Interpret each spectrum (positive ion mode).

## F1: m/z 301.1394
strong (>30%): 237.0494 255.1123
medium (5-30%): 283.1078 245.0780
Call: Ion formula C16H22NaO4+; adduct and structure open. Another ion of the same compound would help confirm this. Retention time: 2.7 min.

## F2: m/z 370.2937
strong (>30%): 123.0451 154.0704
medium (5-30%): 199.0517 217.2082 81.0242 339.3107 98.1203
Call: Ion formula probably C21H40NO4+. A better scan would help confirm this. Retention time: 3.9 min.

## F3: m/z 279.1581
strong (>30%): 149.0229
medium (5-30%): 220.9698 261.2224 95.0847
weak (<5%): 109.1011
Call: Likely formula C16H22O4 ([M+H]+, ion C16H23O4+). Likely class: Benzene and substituted derivatives. Retention time: 3.2 min.
Fragment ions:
  95.0847 = C7H11+ (loss of C9H12O4)
  109.1011 = C8H13+ (loss of C8H10O4)
  149.0229 = C8H5O3+ (loss of C8H18O)
Candidates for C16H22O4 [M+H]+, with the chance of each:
  Dibutyl phthalate, CCCCOC(=O)c1ccccc1C(=O)OCCCC: 0.30
  Diisobutyl phthalate, CC(C)COC(=O)c1ccccc1C(=O)OCC(C)C: 0.11
  MEHP, CCCCC(CC)COC(=O)c1ccccc1C(=O)O: 0.08
  Octyl hydrogen phthalate, CCCCCCCCOC(=O)c1ccccc1C(=O)O: 0.05
  something else: 0.46

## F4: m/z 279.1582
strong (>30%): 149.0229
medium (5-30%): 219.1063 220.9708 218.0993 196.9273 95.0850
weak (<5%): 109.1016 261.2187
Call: Likely formula C16H22O4 ([M+H]+, ion C16H23O4+). Likely class: Benzene and substituted derivatives. Retention time: 3.1 min.
Fragment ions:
  95.0850 = C7H11+ (loss of C9H12O4)
  109.1016 = C8H13+ (loss of C8H10O4)
  149.0229 = C8H5O3+ (loss of C8H18O)
Candidates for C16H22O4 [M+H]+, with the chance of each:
  Dibutyl phthalate, CCCCOC(=O)c1ccccc1C(=O)OCCCC: 0.13
  Diisobutyl phthalate, CC(C)COC(=O)c1ccccc1C(=O)OCC(C)C: 0.03
  something else: 0.84

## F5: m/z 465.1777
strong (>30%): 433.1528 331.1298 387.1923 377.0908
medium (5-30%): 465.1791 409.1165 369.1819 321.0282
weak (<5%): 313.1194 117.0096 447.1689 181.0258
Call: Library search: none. Formula candidates: C20H35O8P2+ (100% of fragment height). If right, neutral C20H34O8P2, [M+H]+. Assuming C20H35O8P2+: fragments: 447.1689 C20H33O7P2+, 433.1528 C19H31O7P2+, 409.1165 C16H27O8P2+, 377.0908 C15H23O7P2+, 369.1819 C19H30O5P+, 321.0282 C11H15O7P2+, 313.1194 C15H22O5P+, 181.0258 C5H10O5P+. Precursor loses CH4O to 433.1528, C4H8 to 409.1165. Retention time: 4.3 min.

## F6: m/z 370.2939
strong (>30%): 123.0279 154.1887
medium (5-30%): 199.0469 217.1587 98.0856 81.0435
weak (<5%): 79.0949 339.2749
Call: Ion formula probably C21H40NO4+. A better scan would help confirm this. Some main peaks are unassigned, so the spectrum may be mixed. Retention time: 3.7 min.

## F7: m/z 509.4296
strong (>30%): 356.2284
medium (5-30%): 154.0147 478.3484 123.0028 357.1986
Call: Ion formula probably C30H57N2O4+. A better scan would help confirm this. Retention time: 3.4 min.

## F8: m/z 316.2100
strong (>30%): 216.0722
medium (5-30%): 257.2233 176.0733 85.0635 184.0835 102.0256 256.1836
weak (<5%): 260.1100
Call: Ion formula probably C16H30NO5+. A better scan would help confirm this. Some main peaks are unassigned, so the spectrum may be mixed. Retention time: 3.2 min.

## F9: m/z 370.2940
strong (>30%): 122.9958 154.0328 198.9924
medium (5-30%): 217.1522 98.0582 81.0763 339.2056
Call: Ion formula probably C21H40NO4+. A better scan would help confirm this. Retention time: 3.5 min.

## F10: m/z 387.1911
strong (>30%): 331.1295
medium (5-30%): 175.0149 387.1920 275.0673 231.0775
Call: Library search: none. Formula candidates: C19H32O6P+ (100% of fragment height); C24H28NaO3+ (100% of fragment height). Assuming C19H32O6P+: peaks explained: 331.1295 C15H24O6P+, 275.0673 C11H16O6P+, 231.0775 C10H16O4P+, 175.0149 C6H8O4P+. Precursor loses C4H8 to 331.1295. Retention time: 4.3 min.

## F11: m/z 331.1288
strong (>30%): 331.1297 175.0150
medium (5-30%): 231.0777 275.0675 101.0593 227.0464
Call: Ion formula probably C15H24O6P+. Retention time: 4.4 min.
Fragment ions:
  101.0593 = C5H9O2+
  175.0150 = C6H8O4P+ (loss of C9H16O2)
  227.0464 = C10H12O4P+ (loss of C5H12O2)
  231.0777 = C10H16O4P+ (loss of C5H8O2)
  275.0675 = C11H16O6P+ (loss of C4H8)
  331.1297 = precursor
Candidates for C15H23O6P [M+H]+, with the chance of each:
  CCCCOP(=O)(OCC1(CO)COC1)Oc1ccccc1 (in silico): 0.15
  something else: 0.85

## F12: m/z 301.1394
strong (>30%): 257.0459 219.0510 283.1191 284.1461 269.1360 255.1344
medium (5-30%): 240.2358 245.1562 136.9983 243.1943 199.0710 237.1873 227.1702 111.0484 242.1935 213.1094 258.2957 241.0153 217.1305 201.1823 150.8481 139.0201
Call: Ion formula probably C16H22NaO4+. Another ion of the same compound would help confirm this. Some main peaks are unassigned, so the spectrum may be mixed. Retention time: 2.7 min.

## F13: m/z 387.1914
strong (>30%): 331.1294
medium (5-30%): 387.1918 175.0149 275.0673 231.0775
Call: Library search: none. Formula candidates: C19H32O6P+ (100% of fragment height). Precursor loses C4H8 to 331.1294. Retention time: 3.8 min.

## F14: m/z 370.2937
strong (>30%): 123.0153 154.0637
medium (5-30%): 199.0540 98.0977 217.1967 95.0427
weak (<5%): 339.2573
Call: Ion formula probably C21H40NO4+. A better scan would help confirm this. Retention time: 4.1 min.

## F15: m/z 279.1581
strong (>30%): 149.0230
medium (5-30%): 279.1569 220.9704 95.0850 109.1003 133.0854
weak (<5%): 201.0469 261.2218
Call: Likely formula C16H22O4 ([M+H]+, ion C16H23O4+). Likely class: Benzene and substituted derivatives. Retention time: 3.6 min.
Fragment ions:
  95.0850 = C7H11+ (loss of C9H12O4)
  109.1003 = C8H13+ (loss of C8H10O4)
  149.0230 = C8H5O3+ (loss of C8H18O)
  279.1569 = precursor
Candidates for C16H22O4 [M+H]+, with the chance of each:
  Dibutyl phthalate, CCCCOC(=O)c1ccccc1C(=O)OCCCC: 0.30
  Diisobutyl phthalate, CC(C)COC(=O)c1ccccc1C(=O)OCC(C)C: 0.11
  MEHP, CCCCC(CC)COC(=O)c1ccccc1C(=O)O: 0.08
  Octyl hydrogen phthalate, CCCCCCCCOC(=O)c1ccccc1C(=O)O: 0.05
  something else: 0.46

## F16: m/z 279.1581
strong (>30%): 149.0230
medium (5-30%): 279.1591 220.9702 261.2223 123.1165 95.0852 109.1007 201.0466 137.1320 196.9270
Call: Likely formula C16H22O4 ([M+H]+, ion C16H23O4+). Likely class: Benzene and substituted derivatives. A better scan would help confirm this. Retention time: 3.4 min.
Fragment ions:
  95.0852 = C7H11+ (loss of C9H12O4)
  109.1007 = C8H13+ (loss of C8H10O4)
  123.1165 = C9H15+ (loss of C7H8O4)
  137.1320 = C10H17+ (loss of C6H6O4)
  149.0230 = C8H5O3+ (loss of C8H18O)
  279.1591 = precursor
Candidates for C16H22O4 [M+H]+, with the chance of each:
  Dibutyl phthalate, CCCCOC(=O)c1ccccc1C(=O)OCCCC: 0.30
  Diisobutyl phthalate, CC(C)COC(=O)c1ccccc1C(=O)OCC(C)C: 0.04
  Octyl hydrogen phthalate, CCCCCCCCOC(=O)c1ccccc1C(=O)O: 0.04
  something else: 0.62

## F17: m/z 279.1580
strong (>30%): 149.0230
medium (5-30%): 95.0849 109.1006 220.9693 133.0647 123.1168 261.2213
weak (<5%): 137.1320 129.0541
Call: Likely formula C16H22O4 ([M+H]+, ion C16H23O4+). Likely class: Benzene and substituted derivatives. Retention time: 3.9 min.
Fragment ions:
  95.0849 = C7H11+ (loss of C9H12O4)
  109.1006 = C8H13+ (loss of C8H10O4)
  123.1168 = C9H15+ (loss of C7H8O4)
  129.0541 = C6H9O3+ (loss of C10H14O)
  133.0647 = C9H9O+ (loss of C7H14O3)
  137.1320 = C10H17+ (loss of C6H6O4)
  149.0230 = C8H5O3+ (loss of C8H18O)
Candidates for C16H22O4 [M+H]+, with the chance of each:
  Dibutyl phthalate, CCCCOC(=O)c1ccccc1C(=O)OCCCC: 0.30
  Diisobutyl phthalate, CC(C)COC(=O)c1ccccc1C(=O)OCC(C)C: 0.07
  MEHP, CCCCC(CC)COC(=O)c1ccccc1C(=O)O: 0.05
  something else: 0.58

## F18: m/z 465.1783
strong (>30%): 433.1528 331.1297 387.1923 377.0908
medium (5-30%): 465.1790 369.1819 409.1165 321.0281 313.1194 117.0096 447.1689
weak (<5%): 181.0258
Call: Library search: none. No formula scored well. Precursor loses CH4O to 433.1528, C4H8 to 409.1165. Retention time: 4.1 min.

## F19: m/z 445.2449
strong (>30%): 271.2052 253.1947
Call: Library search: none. Formula candidates: C28H33N2O3+ (85% of fragment height). Retention time: 3.7 min.

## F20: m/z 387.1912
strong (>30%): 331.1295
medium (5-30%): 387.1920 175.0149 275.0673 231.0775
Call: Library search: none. Formula candidates: C19H32O6P+ (100% of fragment height); C24H28NaO3+ (100% of fragment height). Assuming C19H32O6P+: assigned ions: 331.1295 C15H24O6P+, 275.0673 C11H16O6P+, 231.0775 C10H16O4P+, 175.0149 C6H8O4P+. Precursor loses C4H8 to 331.1295. Retention time: 4.1 min.

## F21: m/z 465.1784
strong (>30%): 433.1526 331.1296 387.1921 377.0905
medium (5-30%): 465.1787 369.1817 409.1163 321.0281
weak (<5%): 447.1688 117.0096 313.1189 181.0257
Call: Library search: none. Formula candidates: C20H35O8P2+ (100% of fragment height). Precursor loses CH4O to 433.1526, C4H8 to 409.1163. Retention time: 3.9 min.

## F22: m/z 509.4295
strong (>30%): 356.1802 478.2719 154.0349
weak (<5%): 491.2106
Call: Ion formula probably C30H57N2O4+. A better scan would help confirm this. Retention time: 3.6 min.

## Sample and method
Species: Homo sapiens
Mass spectrometer: LTQ Velos ETD
Material: blood plasma
Method: LC-MS/MS lipidomics, positive mode
Clinical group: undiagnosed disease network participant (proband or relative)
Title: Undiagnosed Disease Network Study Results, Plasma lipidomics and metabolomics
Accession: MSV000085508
